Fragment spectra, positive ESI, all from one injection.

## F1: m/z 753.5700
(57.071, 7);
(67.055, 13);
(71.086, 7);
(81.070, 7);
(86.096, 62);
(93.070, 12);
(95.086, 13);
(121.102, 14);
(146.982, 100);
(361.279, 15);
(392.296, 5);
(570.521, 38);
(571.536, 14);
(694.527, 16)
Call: No confident match or formula. Eluted at 352 s.

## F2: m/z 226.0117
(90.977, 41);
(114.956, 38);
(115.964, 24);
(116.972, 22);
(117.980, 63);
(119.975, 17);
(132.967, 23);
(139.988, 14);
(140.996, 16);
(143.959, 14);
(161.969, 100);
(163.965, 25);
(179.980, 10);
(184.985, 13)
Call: Reads as inorganic or metal-containing ion. Confidence 0.80. Eluted at 356 s.

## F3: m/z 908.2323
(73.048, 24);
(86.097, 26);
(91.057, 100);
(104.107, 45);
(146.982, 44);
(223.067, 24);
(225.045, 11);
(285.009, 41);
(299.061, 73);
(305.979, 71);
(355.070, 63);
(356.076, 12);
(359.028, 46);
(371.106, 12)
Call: Not annotated. Eluted at 363 s.

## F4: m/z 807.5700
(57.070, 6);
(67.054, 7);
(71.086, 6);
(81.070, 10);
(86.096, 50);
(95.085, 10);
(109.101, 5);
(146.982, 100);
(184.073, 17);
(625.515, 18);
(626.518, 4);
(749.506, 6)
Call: Not annotated. Eluted at 371 s.

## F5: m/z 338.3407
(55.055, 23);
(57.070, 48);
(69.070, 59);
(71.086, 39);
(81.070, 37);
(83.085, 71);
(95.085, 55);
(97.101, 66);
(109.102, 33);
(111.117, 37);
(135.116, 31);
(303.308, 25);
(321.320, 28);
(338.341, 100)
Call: C22H44NO+; most likely C22H43NO as [M+H]+. No structure assigned. Likely class: Fatty Acyls. Confidence 0.93. Eluted at 343 s.
Peaks: 55.055 = C4H7+; 57.070 = C4H9+; 69.070 = C5H9+; 71.086 = C5H11+; 81.070 = C6H9+; 83.085 = C6H11+; 95.085 = C7H11+; 97.101 = C7H13+; 111.117 = C8H15+; 135.116 = C10H15+; 338.341 = C22H44NO+ precursor

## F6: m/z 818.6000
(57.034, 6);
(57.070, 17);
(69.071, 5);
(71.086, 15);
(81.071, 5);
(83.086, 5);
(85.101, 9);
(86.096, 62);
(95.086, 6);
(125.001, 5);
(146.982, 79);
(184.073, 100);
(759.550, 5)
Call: No confident match or formula. Eluted at 364 s.

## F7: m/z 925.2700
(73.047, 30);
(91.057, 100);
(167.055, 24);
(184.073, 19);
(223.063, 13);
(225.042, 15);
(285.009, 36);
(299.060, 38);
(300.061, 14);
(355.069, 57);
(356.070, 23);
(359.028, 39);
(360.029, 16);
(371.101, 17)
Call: Reads as siloxane background ion. Confidence 0.95. Eluted at 348 s.

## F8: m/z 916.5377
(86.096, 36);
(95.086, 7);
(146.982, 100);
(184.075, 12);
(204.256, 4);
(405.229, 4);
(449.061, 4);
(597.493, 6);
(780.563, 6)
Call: Unassigned. Eluted at 355 s.

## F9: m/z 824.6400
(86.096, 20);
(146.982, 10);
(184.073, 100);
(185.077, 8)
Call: Likely the lipid PC O-40:5 (C48H88NO7P, [M+H]+). The selected precursor is its M+2 isotope peak. Confidence 0.76. Eluted at 350 s.

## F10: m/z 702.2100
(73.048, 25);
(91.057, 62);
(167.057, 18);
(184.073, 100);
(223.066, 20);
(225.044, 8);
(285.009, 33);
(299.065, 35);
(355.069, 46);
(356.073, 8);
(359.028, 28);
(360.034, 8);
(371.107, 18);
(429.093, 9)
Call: Reads as siloxane background ion. This scan alone may not settle the call. Confidence 0.93. Eluted at 356 s.

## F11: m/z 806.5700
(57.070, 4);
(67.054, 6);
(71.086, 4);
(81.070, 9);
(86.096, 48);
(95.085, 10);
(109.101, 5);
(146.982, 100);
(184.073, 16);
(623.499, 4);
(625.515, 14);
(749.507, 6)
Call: Ion formula probably C46H81NO8P+. Some main peaks are unassigned, so the spectrum may be mixed. Eluted at 358 s.

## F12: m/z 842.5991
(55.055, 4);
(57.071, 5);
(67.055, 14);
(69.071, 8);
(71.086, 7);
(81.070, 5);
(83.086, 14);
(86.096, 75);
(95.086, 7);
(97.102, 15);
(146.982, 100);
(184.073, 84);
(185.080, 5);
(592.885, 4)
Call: No confident match or formula. Eluted at 355 s.

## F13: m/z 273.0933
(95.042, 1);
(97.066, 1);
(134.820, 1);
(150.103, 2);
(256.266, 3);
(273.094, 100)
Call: Ion formula probably C10H18NaO7+. This ion alone may not settle the call. Eluted at 355 s.

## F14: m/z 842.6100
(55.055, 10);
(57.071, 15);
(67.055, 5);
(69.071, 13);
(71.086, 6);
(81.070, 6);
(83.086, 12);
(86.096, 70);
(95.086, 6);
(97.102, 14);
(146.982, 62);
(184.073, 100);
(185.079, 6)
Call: No confident match or formula. Eluted at 344 s.

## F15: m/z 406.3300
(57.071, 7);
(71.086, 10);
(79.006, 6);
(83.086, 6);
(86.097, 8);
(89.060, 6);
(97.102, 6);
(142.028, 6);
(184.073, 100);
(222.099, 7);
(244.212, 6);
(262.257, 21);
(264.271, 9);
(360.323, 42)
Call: Unassigned. Eluted at 361 s.

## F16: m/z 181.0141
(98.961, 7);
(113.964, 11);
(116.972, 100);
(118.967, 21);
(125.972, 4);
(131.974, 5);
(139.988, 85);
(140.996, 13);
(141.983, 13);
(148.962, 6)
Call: Reads as inorganic or metal-containing ion. Confidence 0.80. Eluted at 357 s.

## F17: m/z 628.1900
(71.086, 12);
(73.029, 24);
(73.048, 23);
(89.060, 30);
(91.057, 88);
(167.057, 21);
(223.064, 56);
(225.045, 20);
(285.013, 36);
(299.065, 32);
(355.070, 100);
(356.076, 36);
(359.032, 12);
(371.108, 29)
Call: Reads as siloxane background ion. Confidence 0.95. Eluted at 347 s.

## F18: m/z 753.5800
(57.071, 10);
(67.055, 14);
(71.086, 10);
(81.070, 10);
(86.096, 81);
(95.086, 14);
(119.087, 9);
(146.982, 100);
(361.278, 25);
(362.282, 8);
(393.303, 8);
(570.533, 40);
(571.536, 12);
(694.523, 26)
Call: Unknown. Eluted at 353 s.

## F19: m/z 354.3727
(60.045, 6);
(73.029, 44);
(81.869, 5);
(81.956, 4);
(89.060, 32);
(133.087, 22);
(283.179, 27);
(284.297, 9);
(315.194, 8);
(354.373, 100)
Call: Ion formula probably C23H48NO+. This scan alone may not settle the call. Eluted at 366 s.

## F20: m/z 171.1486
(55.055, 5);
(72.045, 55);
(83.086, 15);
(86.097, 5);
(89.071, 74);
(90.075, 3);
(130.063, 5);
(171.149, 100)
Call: C9H19N2O+; most likely C9H18N2O as [M+H]+. No structure assigned. Confidence 0.89. Eluted at 348 s.
Possible structures for C9H18N2O [M+H]+ (probability): 3-Cyclohexyl-1,1-dimethylurea, CN(C)C(=O)NC1CCCCC1 (0.27); other (0.73)
Peaks: 55.055 = C4H7+ (loss of C5H12N2O); 72.045 = C3H6NO+ (loss of C6H13N); 83.086 = C6H11+ (loss of C3H8N2O); 86.097 = C5H12N+ (loss of C4H7NO); 89.071 = C3H9N2O+ (loss of C6H10); 171.149 = C9H19N2O+ precursor

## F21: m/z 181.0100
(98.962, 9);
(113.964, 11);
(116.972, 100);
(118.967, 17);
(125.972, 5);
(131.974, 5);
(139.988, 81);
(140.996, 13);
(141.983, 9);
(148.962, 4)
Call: Reads as inorganic or metal-containing ion. This scan alone may not settle the call. Confidence 0.78. Eluted at 367 s.

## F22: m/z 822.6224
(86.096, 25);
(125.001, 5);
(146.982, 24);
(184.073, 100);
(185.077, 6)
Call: Tentatively the lipid PC O-40:6 (C48H86NO7P, [M+H]+). The selected precursor is its M+2 isotope peak. Confidence 0.59. Eluted at 373 s.

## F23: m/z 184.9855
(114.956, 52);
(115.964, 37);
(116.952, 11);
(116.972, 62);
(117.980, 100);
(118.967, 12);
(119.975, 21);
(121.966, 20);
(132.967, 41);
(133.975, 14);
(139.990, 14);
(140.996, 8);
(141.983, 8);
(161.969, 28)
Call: Reads as inorganic or metal-containing ion. Confidence 0.80. Eluted at 343 s.

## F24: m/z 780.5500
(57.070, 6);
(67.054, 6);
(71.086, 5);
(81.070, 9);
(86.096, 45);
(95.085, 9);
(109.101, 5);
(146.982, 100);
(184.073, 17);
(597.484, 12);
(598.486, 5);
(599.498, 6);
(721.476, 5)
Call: C42H80NNaO8P+; most likely C42H80NO8P as [M+Na]+. No structure assigned. Likely class: Glycerophospholipids. Confidence 0.82. Eluted at 361 s.
Peaks: 57.070 = C4H9+; 67.054 = C5H7+; 71.086 = C5H11+; 81.070 = C6H9+; 86.096 = C5H12N+; 95.085 = C7H11+; 109.101 = C8H13+; 146.982 = C2H5NaO4P+; 599.498 = C37H68NaO4+ (loss of C5H12NO4P); 721.476 = C39H71NaO8P+ (loss of C3H9N)

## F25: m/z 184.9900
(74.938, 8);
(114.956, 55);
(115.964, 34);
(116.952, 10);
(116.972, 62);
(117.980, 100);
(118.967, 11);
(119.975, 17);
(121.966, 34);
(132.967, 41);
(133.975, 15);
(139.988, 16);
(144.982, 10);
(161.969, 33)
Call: Reads as inorganic or metal-containing ion. Confidence 0.80. Eluted at 365 s.

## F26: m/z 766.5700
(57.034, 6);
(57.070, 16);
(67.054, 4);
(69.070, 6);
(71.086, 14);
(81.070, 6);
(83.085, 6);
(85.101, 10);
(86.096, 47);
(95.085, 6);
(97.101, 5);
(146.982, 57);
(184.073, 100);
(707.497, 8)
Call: Ion formula probably C44H81NO7P+. Likely class: Glycerophospholipids. Confidence 0.79. Eluted at 350 s.
Peaks: 57.034 = C3H5O+; 57.070 = C4H9+; 67.054 = C5H7+; 69.070 = C5H9+; 71.086 = C5H11+; 81.070 = C6H9+; 83.085 = C6H11+; 85.101 = C6H13+; 86.096 = C5H12N+; 95.085 = C7H11+; 97.101 = C7H13+; 184.073 = C5H15NO4P+

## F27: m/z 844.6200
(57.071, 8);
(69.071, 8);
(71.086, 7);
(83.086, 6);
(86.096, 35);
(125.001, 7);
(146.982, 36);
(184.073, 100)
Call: Ion formula probably C48H88NNaO7P+. This ion alone may not settle the call. Confidence 0.85. Eluted at 343 s.
Peaks: 57.071 = C4H9+; 69.071 = C5H9+; 71.086 = C5H11+; 83.086 = C6H11+; 86.096 = C5H12N+; 146.982 = C2H5NaO4P+

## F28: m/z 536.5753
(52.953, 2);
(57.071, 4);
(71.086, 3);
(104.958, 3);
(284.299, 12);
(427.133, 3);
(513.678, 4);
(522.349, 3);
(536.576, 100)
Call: Ion formula probably C36H74NO+. Eluted at 357 s.

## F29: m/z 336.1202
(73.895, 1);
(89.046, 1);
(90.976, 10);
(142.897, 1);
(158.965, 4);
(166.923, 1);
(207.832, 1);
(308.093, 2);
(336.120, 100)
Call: Ion formula C18H19NNaO4+; adduct and structure open. This ion alone may not settle the call. Eluted at 362 s.

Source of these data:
Acquired on: Q Exactive
Preparation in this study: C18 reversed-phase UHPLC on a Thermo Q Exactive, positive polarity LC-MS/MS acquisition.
Method: C18 RP-UHPLC, positive mode, Q Exactive
Run type: standard
Data set: ONR HumanStudy
Keywords: Sleep
